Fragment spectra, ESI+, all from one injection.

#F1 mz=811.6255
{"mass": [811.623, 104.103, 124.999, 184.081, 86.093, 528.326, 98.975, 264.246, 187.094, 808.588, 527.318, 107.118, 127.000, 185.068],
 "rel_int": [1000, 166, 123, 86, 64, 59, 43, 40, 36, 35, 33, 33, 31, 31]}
Ion formula probably C46H88N2O7P+. This scan alone may not settle the call. Elutes at 550 s.

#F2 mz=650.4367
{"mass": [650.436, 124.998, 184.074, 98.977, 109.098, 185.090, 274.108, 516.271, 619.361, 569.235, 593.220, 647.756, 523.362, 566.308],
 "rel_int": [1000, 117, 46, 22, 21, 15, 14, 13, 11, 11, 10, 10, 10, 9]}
Ion formula probably C33H65NO9P+. Likely class: Glycerophospholipids. Elutes at 551 s.

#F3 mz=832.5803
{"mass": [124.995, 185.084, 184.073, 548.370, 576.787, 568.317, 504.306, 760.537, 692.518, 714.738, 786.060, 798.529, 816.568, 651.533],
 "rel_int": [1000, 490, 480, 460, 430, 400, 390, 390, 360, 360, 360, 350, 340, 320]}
Ion formula probably C48H83NO8P+. Elutes at 563 s.

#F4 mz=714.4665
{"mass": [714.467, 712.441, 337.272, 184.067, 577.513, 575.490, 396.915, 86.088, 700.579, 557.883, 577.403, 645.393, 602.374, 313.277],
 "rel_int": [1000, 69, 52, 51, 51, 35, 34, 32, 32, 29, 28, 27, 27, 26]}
Ion formula probably C38H69NO9P+. Elutes at 578 s.

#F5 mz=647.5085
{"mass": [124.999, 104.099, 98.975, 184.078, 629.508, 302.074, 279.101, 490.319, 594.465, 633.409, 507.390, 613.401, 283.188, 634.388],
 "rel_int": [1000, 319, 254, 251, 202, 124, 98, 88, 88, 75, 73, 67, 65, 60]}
Likely formula C35H71N2O6P ([M+H]+, ion C35H72N2O6P+). Elutes at 596 s.

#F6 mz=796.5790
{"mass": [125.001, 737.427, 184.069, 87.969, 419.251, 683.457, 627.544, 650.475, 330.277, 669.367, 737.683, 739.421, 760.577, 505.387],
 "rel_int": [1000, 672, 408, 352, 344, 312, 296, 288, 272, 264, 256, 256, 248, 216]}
Ion formula probably C45H83NO8P+. Elutes at 605 s.

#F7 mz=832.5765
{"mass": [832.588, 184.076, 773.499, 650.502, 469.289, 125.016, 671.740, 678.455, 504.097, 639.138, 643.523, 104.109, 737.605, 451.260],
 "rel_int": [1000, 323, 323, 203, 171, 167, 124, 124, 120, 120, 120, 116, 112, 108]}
The ion is C46H84NNaO8P+. This ion alone may not settle the call. Elutes at 611 s.

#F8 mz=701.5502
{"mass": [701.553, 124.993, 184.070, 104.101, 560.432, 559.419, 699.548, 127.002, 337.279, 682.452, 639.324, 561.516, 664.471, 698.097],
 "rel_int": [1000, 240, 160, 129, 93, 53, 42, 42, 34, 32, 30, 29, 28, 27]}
The ion is C39H78N2O6P+. This scan alone may not settle the call. Elutes at 611 s.

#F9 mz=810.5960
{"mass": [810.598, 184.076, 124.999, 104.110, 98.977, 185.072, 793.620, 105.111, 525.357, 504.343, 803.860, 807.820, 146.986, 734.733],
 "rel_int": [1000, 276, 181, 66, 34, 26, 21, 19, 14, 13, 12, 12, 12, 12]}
Likely formula C46H84NO8P ([M+H]+, ion C46H85NO8P+). Likely class: Glycerophospholipids. Elutes at 616 s.
Peak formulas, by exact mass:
  184.076 C12H10NO+
  504.343 C26H51NO6P+
  810.598 precursor

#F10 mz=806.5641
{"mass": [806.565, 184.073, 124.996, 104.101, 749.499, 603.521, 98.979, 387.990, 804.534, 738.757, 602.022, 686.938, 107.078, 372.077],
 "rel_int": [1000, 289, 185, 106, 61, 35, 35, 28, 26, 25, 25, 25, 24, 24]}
Likely formula C46H80NO8P ([M+H]+, ion C46H81NO8P+). Likely class: Glycerophospholipids. Elutes at 617 s.
Peak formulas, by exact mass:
  749.499 C42H72NO8P+•
  806.565 precursor

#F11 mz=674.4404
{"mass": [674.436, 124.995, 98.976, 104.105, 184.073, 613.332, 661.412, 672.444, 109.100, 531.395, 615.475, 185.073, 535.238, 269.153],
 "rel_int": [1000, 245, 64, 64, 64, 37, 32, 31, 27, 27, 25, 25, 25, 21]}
Small ions: 109.100 C8H13+, 104.105 C5H14NO+. Elutes at 625 s.

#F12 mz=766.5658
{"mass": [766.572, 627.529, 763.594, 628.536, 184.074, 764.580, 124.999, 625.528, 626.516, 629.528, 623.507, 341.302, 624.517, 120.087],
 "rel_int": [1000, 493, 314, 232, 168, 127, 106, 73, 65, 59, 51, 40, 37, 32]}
Tentatively the lipid PC O-36:4;O (C44H82NO8P, [M+H-H2O]+). Elutes at 637 s.
Peak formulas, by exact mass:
  184.074 C12H10NO+
  341.302 C21H41O3+
  625.528 C38H74O4P+
  627.529 C41H71O4+
  628.536 C37H75NO4P+
  766.572 precursor

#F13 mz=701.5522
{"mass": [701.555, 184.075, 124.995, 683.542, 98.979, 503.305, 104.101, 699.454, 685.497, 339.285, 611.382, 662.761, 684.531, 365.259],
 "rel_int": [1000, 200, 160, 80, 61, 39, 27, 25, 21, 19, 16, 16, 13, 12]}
Likely the lipid SM 34:2;O2 (C39H77N2O6P, [M+H]+). Elutes at 654 s.

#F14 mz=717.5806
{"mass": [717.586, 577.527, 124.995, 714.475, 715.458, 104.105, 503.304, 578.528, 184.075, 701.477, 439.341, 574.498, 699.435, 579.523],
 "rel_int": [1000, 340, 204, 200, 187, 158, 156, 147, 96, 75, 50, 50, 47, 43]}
Ion formula probably C40H82N2O6P+. Elutes at 659 s.

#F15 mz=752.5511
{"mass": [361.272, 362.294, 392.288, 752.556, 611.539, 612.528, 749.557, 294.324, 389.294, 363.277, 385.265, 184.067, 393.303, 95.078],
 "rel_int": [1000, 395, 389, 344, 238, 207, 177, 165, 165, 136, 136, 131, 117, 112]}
Likely the lipid PE O-38:5 (C43H78NO7P, [M+H]+). Elutes at 668 s.
Peak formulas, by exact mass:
  361.272 C23H37O3+
  392.288 C20H43NO4P+
  393.303 C27H39NO+•
  611.539 C41H71O3+
  752.556 precursor

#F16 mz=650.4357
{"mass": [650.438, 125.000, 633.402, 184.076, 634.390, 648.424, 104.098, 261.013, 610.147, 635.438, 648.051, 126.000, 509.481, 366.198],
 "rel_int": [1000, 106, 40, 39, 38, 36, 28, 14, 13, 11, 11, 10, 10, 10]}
Ion formula probably C33H65NO9P+. Elutes at 691 s.

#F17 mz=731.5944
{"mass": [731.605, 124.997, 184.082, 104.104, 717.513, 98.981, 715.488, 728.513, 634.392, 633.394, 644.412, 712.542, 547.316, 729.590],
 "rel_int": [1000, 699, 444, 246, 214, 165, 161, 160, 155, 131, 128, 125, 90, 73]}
Ion formula probably C41H84N2O6P+. This scan alone may not settle the call. Elutes at 698 s.

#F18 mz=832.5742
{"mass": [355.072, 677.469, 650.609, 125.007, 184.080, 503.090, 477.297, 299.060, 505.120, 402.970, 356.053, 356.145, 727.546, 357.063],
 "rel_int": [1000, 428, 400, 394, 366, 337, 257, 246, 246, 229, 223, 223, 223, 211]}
Ion formula probably C46H84NNaO8P+. This ion alone may not settle the call. Elutes at 704 s.

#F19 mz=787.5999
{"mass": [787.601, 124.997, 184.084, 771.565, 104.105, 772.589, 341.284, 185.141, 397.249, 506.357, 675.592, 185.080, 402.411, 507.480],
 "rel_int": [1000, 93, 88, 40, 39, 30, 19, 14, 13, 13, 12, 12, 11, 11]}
Ion formula probably C44H85NO8P+. What was isolated is the M+1 isotope of that ion. Elutes at 714 s.

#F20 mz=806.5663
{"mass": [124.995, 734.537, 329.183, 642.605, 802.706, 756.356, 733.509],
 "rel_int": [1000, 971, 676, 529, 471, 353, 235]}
Ion formula probably C46H81NO8P+. This scan alone may not settle the call. Elutes at 723 s.

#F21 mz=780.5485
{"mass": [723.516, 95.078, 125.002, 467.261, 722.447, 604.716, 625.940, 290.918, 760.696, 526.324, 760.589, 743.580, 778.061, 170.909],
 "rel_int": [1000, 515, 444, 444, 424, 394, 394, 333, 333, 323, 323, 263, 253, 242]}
Likely the lipid PC 36:5 (C44H78NO8P, [M+H]+). Elutes at 764 s.

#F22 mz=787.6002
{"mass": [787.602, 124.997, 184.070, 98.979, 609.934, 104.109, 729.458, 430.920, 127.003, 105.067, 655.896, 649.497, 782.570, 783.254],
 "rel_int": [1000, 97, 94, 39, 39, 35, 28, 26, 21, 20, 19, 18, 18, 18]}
Ion formula probably C44H85NO8P+. What was isolated is the M+1 isotope of that ion. Elutes at 907 s.

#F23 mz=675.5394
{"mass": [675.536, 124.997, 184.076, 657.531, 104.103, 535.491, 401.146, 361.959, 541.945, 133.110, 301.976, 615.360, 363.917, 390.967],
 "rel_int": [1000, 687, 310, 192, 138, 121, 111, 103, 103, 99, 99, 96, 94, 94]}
Likely the lipid SM 32:1;O2 (C37H75N2O6P, [M+H]+). Elutes at 909 s.

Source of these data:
Species: Homo sapiens
Instrument: micrOTOF-Q II
Study design: Metabolomics and lipidomics of cells infected with SARS-CoV-2 to find biomarkers of the inflammatory condition.
Method: HPLC-MS, micrOTOF-Q II
Project: Study on the metabolomics and lipidomics approach of cells infected by SARS-CoV-2 virus (Brazil)
